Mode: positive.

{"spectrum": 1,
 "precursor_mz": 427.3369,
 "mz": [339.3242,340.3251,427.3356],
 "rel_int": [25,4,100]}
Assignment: [M+Na]+ of C23H48O5; a weak lead is 2-[2-[2-(2-pentadecoxyethoxy)ethoxy]ethoxy]ethanol, CCCCCCCCCCCCCCCOCCOCCOCCOCCO or something close to it. Likely class: Organooxygen compounds. This ion alone may not settle the call. RT = 10.0 min.
Peak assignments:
- 339.3242 = C22H43O2+ (loss of CH5NaO3)
- 427.3356 = C23H48NaO5+ precursor

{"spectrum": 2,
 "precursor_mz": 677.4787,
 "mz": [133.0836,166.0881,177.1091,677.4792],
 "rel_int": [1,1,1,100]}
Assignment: Composition C34H70NaO11+; not identified further. This ion alone may not settle the call. RT = 9.5 min

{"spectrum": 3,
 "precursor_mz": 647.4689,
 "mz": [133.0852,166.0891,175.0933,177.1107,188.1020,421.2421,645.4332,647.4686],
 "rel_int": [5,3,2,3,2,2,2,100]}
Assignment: Ion C33H68NaO10+, likely [M+Na]+ of C33H68O10; structure open. This scan alone may not settle the call. RT = 10.0 min.
Chance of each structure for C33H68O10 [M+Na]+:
- 17% CCCCCCCCCCCCCCCOCCOCCOCCOCCOCCOCCOCCOCCOCCO
- 7% CCCCCCCCCCCCOCC(C)OCC(C)OCC(C)OCCOCCOCCOCCOCCOCCO
- 6% CCCCCCCCCCCCCOCCOCCOCCOCCOCCOCCOCCOCCOCCOCC
- 70% none of these
Peak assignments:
- 133.0852 = C6H13O3+
- 421.2421 = C18H38NaO9+
- 647.4686 = C33H68NaO10+ precursor

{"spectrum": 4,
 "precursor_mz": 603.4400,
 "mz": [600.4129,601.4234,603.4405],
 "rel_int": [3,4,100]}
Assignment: Best ion formula, uncertain: C31H64NaO9+. This scan alone may not settle the call. RT = 9.9 min

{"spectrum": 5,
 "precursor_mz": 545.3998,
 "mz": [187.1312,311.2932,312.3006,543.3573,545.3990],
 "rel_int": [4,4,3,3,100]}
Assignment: [M+Na]+ of C28H58O8; a weak lead is CCCCCCCCCCCCCCOCCOCCOCCOCCOCCOCCOCCO or something close to it. This scan alone may not settle the call. RT = 9.6 min.
Chance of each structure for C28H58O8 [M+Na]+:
- 69% CCCCCCCCCCCCCCOCCOCCOCCOCCOCCOCCOCCO
- 31% none of these
Peak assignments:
- 187.1312 = C10H19O3+
- 311.2932 = C20H39O2+
- 545.3990 = C28H58NaO8+ precursor

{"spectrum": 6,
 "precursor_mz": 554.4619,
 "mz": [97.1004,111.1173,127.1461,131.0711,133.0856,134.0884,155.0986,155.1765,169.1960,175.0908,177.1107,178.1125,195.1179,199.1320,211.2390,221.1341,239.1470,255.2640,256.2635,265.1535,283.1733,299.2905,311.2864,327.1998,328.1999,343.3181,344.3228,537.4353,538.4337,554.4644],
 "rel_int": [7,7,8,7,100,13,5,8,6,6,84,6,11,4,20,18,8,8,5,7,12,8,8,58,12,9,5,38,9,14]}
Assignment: [M+NH4]+ of C29H60O8; a weak lead is CCCCCCCCCCCCCCCOCCOCCOCCOCCOCCOCCOCCO or something close to it. RT = 10.1 min.
Chance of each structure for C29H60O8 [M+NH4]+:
- 54% CCCCCCCCCCCCCCCOCCOCCOCCOCCOCCOCCOCCO
- 46% none of these
Peak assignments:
- 97.1004 = C7H13+
- 111.1173 = C8H15+
- 127.1461 = C9H19+
- 131.0711 = C6H11O3+
- 169.1960 = C12H25+
- 195.1179 = C15H15+
- 239.1470 = C10H23O6+
- 256.2635 = C16H34NO+
- 283.1733 = C12H27O7+
- 327.1998 = C14H31O8+
- 328.1999 = C13H30NO8+
- 537.4353 = C29H61O8+ (loss of NH3)
- 538.4337 = C28H60NO8+ (loss of CH4)
- 554.4644 = C29H64NO8+ precursor

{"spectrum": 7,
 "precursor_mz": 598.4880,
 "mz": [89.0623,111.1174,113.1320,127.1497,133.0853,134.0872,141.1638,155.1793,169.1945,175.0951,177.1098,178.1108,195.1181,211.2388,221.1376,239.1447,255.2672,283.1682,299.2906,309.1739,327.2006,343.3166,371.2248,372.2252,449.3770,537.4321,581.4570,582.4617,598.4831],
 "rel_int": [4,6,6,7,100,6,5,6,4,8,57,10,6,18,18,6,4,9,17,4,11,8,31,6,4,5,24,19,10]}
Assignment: [M+NH4]+ of C31H64O9; a weak lead is CCCCCCCCCCCCCCCOCCOCCOCCOCCOCCOCCOCCOCCO or something close to it. RT = 10.1 min.
Chance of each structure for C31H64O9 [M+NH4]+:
- 41% CCCCCCCCCCCCCCCOCCOCCOCCOCCOCCOCCOCCOCCO
- 59% none of these
Peak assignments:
- 111.1174 = C8H15+
- 113.1320 = C8H17+
- 127.1497 = C9H19+
- 141.1638 = C10H21+
- 155.1793 = C11H23+
- 169.1945 = C12H25+
- 175.0951 = C8H15O4+
- 195.1181 = C15H15+
- 239.1447 = C17H19O+
- 255.2672 = C17H35O+
- 327.2006 = C14H31O8+
- 371.2248 = C16H35O9+
- 537.4321 = C29H61O8+ (loss of C2H7NO)
- 581.4570 = C31H65O9+ (loss of NH3)
- 582.4617 = C30H64NO9+ (loss of CH4)
- 598.4831 = C31H68NO9+ precursor

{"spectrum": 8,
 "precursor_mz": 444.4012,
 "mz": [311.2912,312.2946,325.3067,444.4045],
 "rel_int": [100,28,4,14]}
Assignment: Best ion formula, uncertain: C26H54NO4+. RT = 9.4 min.
Chance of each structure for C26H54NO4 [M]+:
- 11% CCCCCCCCCCCCCCCCCC(=O)OCC[N+](C)(C)CCOCCO (in silico)
- 89% none of these
Peak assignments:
- 311.2912 = C20H39O2+ (loss of C6H15NO2)
- 325.3067 = C21H41O2+ (loss of C5H13NO2)
- 444.4045 = C26H54NO4+ precursor

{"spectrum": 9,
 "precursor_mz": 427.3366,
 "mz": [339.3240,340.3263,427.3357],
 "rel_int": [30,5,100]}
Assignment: [M+Na]+ of C23H48O5; a weak lead is 2-[2-[2-(2-pentadecoxyethoxy)ethoxy]ethoxy]ethanol, CCCCCCCCCCCCCCCOCCOCCOCCOCCO or something close to it. This ion alone may not settle the call. RT = 10.0 min.
Peak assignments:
- 339.3240 = C22H43O2+ (loss of CH5NaO3)
- 427.3357 = C23H48NaO5+ precursor

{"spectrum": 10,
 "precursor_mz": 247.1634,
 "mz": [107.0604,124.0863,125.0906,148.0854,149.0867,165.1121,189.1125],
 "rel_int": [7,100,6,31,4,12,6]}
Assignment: Best ion formula, uncertain: C12H19N6+. RT = 14.2 min.
Peak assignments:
- 107.0604 = C6H7N2+ (loss of C6H12N4)
- 124.0863 = C6H10N3+ (loss of C6H9N3)
- 148.0854 = C8H10N3+ (loss of C4H9N3)
- 165.1121 = C8H13N4+ (loss of C4H6N2)
- 189.1125 = C10H13N4+ (loss of C2H6N2)

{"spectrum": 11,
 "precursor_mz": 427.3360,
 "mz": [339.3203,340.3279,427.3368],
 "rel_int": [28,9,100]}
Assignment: Composition C23H48NaO5+; not identified further. This ion alone may not settle the call. RT = 10.0 min

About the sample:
Species named by the depositors: Homo sapiens
Instrument: maXis
Preparation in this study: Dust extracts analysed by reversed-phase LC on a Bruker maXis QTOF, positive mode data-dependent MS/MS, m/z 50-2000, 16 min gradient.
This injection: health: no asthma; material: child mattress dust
Title: Mattress Dust
Repository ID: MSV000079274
